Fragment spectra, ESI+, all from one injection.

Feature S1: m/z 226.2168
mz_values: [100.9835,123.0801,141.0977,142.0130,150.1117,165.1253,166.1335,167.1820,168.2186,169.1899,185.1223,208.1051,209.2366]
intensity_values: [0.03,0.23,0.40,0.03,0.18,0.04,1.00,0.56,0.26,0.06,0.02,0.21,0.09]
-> Tentative composition C14H28NO+. This scan alone may not settle the call. Much of the strong signal is not assigned to this ion. Retention time: 32.6 min.

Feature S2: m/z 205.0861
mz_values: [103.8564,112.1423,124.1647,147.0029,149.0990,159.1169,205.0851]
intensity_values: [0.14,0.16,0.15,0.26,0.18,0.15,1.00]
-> Ion formula C12H13O3+; adduct and structure open. This scan alone may not settle the call. Retention time: 32.5 min.

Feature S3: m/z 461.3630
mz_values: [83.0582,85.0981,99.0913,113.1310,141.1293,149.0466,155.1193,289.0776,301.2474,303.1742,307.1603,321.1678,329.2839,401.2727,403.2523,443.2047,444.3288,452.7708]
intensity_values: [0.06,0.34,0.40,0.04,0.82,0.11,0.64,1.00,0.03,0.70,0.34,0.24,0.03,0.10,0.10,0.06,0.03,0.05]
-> Tentative composition C29H49O4+. This scan alone may not settle the call. Much of the strong signal is not assigned to this ion. Retention time: 32.5 min.

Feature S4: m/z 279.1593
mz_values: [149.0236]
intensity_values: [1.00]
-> Likely formula C16H22O4 ([M+H]+, ion C16H23O4+). Likely class: Benzene and substituted derivatives. Confidence 0.77. Retention time: 32.6 min.
Chance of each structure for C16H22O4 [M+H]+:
  Dibutyl phthalate, CCCCOC(=O)c1ccccc1C(=O)OCCCC (0.27)
  Diisobutyl phthalate, CC(C)COC(=O)c1ccccc1C(=O)OCC(C)C (0.06)
  Octyl hydrogen phthalate, CCCCCCCCOC(=O)c1ccccc1C(=O)O (0.05)
  other (0.62)
Assigned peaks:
  149.0236: C8H5O3+

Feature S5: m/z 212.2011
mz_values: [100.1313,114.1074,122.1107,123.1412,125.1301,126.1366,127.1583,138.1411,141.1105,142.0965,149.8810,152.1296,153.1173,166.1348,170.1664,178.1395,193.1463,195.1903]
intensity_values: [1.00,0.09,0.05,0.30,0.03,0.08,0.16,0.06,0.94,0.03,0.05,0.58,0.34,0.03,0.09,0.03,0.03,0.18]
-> Tentative composition C13H26NO+. This scan alone may not settle the call. Much of the strong signal is not assigned to this ion. Retention time: 32.5 min.

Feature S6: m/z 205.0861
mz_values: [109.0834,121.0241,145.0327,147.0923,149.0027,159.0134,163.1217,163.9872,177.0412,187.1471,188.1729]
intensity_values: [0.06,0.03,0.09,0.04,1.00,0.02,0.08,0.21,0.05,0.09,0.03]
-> Tentative composition C12H13O3+. This scan alone may not settle the call. Much of the strong signal is not assigned to this ion. Retention time: 32.6 min.

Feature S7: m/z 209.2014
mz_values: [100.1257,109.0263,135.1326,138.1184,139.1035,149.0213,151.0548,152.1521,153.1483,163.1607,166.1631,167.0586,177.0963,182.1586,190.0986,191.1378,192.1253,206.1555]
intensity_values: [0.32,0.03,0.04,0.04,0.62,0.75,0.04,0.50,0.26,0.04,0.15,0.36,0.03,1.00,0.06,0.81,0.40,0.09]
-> Tentative composition C13H25N2+. This scan alone may not settle the call. Retention time: 32.5 min.

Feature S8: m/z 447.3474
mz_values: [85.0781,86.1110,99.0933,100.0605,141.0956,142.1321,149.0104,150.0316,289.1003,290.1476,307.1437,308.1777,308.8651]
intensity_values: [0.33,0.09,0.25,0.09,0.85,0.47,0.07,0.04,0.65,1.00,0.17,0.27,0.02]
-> Tentative composition C28H47O4+. This scan alone may not settle the call. Much of the strong signal is not assigned to this ion. Retention time: 32.6 min.

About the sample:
Mass spectrometer: LTQ Velos ETD
Method: LC-MS/MS lipidomics, positive mode
Run type: pooled QC
Project: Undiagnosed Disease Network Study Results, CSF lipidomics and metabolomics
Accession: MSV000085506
